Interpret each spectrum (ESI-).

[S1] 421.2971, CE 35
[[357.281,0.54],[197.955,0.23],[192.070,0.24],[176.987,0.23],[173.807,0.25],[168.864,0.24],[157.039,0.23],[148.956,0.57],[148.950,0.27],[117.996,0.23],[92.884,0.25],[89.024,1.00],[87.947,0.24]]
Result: Precursor loses CH2O2 + H2O to 357.281. Tentative formulas, best first: C22H45O5S-, score 0.09. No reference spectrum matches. The spectrum may be mixed. Observed at 3.6 min.

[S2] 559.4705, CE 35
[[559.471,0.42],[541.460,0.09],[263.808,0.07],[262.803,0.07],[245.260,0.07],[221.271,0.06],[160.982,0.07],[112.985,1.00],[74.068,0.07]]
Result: The ion is C36H63O4-. A better scan would help confirm this. Some main peaks are unassigned, so the spectrum may be mixed. The spectrum may be mixed. Observed at 3.7 min.

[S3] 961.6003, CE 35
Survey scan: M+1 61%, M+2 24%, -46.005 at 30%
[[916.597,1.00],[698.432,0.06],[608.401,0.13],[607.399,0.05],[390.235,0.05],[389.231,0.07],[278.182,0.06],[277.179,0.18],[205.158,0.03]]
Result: Ion formula probably C57H85O12-. Observed at 3.7 min.
Peaks:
277.179 = C17H25O3-
389.231 = C23H33O5-

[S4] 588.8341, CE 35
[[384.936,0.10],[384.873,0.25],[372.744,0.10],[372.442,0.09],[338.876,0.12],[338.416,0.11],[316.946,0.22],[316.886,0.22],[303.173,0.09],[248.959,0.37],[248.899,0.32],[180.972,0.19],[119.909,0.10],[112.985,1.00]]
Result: Reads as inorganic or metal-containing ion. The spectrum may be mixed. Observed at 3.7 min.

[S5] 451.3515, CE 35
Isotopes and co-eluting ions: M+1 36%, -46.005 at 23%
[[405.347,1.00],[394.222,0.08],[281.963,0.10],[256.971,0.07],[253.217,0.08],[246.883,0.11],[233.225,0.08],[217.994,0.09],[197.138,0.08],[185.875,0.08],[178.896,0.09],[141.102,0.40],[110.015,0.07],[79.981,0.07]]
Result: Precursor loses CH2O2 to 405.347. Tentative formulas, best first: C26H47N2O4-, score 0.68. Under C26H47N2O4-: assigned ions: 405.347 C25H45N2O2-, 253.217 C16H29O2-, 233.225 C17H29-, 141.102 C7H13N2O-. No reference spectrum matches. Observed at 3.7 min.

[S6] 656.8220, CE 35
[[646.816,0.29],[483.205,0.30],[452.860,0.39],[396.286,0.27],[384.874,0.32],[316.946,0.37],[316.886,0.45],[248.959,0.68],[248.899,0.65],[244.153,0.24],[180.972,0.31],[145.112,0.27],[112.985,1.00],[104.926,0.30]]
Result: Reads as inorganic or metal-containing ion. The spectrum may be mixed. Observed at 3.7 min.

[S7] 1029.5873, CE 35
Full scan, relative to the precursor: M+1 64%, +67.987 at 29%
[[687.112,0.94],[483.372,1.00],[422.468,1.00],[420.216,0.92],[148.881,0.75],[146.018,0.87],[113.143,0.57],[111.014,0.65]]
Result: Ion formula probably C58H86NaO14-. This ion alone may not settle the call. Some main peaks are unassigned, so the spectrum may be mixed. Observed at 3.7 min.

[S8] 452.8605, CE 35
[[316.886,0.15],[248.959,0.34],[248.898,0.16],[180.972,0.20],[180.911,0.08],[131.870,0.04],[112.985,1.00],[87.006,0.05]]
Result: Reads as inorganic or metal-containing ion. The spectrum may be mixed. Observed at 3.7 min.

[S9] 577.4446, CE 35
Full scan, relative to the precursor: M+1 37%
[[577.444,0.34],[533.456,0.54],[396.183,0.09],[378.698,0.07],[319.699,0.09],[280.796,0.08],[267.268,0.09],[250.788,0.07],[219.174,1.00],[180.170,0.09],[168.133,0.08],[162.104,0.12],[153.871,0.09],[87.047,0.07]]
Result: Precursor loses CO2 to 533.456. Tentative formulas, best first: C35H61O6-, score 0.52. If right, neutral C35H62O6, [M-H]-. Under C35H61O6-: peaks explained: 533.456 C34H61O4-, 267.268 C18H35O-, 219.174 C15H23O-. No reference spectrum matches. Observed at 3.7 min.

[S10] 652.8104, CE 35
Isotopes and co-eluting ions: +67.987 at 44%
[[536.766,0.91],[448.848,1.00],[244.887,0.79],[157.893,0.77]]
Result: Reads as inorganic or metal-containing ion. Observed at 3.7 min.

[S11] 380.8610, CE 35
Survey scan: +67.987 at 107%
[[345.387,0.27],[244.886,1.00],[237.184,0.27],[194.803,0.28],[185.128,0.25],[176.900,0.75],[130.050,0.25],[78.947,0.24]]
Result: Reads as inorganic or metal-containing ion. A better scan would help confirm this. Observed at 3.8 min.

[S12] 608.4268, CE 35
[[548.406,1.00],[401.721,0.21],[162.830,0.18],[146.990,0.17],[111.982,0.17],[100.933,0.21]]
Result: Likely formula C36H61NO5 ([M+Na-2H]-, ion C36H59NNaO5-). This ion alone may not settle the call. The spectrum may be mixed. Observed at 3.8 min.
Peaks:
548.406 = C34H55NNaO3- (C2H4O2 lost)

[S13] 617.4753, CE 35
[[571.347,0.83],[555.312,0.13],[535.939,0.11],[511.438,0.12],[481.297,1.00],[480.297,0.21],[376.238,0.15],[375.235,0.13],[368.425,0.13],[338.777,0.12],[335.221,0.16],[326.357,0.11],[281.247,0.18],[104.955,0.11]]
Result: Ion formula probably C36H66NaO6-. This ion alone may not settle the call. Some main peaks are unassigned, so the spectrum may be mixed. The spectrum may be mixed. Observed at 3.8 min.

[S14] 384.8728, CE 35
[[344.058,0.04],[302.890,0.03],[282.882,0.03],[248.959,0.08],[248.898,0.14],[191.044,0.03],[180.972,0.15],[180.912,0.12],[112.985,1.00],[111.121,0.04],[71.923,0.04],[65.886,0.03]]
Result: Reads as inorganic or metal-containing ion. The spectrum may be mixed. Observed at 3.8 min.

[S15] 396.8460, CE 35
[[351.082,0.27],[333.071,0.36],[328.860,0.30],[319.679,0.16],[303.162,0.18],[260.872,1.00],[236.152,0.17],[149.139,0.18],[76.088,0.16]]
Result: Reads as inorganic or metal-containing ion. The spectrum may be mixed. Observed at 3.9 min.

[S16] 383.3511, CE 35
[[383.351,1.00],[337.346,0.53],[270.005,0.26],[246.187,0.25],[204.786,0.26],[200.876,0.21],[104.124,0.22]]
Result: Ion formula probably C24H47O3-. The spectrum may be mixed. Observed at 3.9 min.

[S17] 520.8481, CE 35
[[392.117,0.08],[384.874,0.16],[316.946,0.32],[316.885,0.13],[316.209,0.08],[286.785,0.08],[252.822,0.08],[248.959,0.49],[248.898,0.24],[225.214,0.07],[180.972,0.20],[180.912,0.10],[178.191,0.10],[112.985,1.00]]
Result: Reads as inorganic or metal-containing ion. The spectrum may be mixed. Observed at 4.0 min.

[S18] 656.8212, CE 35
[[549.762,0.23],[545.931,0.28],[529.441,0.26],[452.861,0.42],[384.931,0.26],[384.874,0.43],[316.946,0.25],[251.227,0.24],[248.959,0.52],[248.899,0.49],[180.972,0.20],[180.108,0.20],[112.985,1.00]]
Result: Reads as inorganic or metal-containing ion. The spectrum may be mixed. Observed at 4.1 min.

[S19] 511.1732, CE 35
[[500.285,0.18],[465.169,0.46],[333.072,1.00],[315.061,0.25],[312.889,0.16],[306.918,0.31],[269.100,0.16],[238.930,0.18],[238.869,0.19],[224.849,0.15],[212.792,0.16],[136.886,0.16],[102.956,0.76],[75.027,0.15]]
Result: Precursor loses CH2O2 to 465.169. Tentative formulas, best first: C27H31N2O4S2-, score 0.32. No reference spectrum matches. The spectrum may be mixed. Observed at 4.1 min.

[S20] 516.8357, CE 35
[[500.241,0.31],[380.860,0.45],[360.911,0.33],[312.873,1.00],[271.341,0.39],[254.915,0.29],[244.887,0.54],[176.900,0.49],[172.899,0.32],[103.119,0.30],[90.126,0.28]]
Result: Reads as inorganic or metal-containing ion. The spectrum may be mixed. Observed at 4.2 min.

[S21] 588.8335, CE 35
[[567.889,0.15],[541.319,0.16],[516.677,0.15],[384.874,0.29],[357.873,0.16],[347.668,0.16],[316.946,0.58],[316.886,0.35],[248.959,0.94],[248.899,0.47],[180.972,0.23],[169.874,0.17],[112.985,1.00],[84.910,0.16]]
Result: Reads as inorganic or metal-containing ion. The spectrum may be mixed. Observed at 4.3 min.

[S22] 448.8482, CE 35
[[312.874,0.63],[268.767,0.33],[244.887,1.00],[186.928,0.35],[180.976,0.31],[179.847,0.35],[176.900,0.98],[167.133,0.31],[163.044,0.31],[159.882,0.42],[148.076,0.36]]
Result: Reads as inorganic or metal-containing ion. The spectrum may be mixed. Observed at 4.4 min.

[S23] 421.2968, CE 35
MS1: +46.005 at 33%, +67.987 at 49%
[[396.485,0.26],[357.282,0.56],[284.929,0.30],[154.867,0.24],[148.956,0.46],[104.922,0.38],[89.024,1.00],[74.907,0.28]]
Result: Precursor loses CH2O2 + H2O to 357.282. Tentative formulas, best first: C22H45O5S-, score 0.25. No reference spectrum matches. Observed at 4.4 min.

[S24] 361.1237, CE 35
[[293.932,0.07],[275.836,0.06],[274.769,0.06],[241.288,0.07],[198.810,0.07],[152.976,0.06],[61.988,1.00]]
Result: Tentative formulas, best first: C18H21N2O4S-, score 0.16. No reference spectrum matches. Observed at 4.5 min.

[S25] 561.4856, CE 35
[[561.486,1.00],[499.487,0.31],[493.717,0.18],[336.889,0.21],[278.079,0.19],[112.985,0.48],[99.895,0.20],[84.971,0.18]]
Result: Ion formula probably C36H65O4-. This ion alone may not settle the call. Some main peaks are unassigned, so the spectrum may be mixed. The spectrum may be mixed. Observed at 4.5 min.

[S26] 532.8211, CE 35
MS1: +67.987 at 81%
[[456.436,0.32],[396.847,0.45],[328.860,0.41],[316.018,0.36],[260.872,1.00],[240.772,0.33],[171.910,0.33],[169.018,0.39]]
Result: Reads as inorganic or metal-containing ion. Observed at 4.5 min.

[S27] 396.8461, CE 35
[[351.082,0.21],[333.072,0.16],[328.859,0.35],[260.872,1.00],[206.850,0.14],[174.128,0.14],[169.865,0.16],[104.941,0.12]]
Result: Reads as inorganic or metal-containing ion. The spectrum may be mixed. Observed at 4.6 min.

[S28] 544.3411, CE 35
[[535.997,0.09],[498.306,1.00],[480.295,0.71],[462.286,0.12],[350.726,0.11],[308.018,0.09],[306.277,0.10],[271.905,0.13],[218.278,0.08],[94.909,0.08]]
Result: Tentative formulas, best first: C28H51NO7P-, score 0.53. If right, neutral C28H52NO7P, [M-H]-. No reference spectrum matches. The spectrum may be mixed. Observed at 4.7 min.

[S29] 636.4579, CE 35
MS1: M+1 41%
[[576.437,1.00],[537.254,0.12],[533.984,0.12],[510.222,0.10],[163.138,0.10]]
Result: Precursor loses C2H4O2 to 576.437. Tentative formulas, best first: C33H67NO8P-, score 0.32. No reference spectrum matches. Observed at 4.7 min.

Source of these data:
Source: Homo sapiens
Mass spectrometer: Obitrap ID-X Tribrid
This injection: decomposition stage: Fresh; material: tibial bone; time: 2-10 days (fresh, pre-placement); clinical group: deceased body donor; method: HILIC, negative ESI, metabolomics
Study: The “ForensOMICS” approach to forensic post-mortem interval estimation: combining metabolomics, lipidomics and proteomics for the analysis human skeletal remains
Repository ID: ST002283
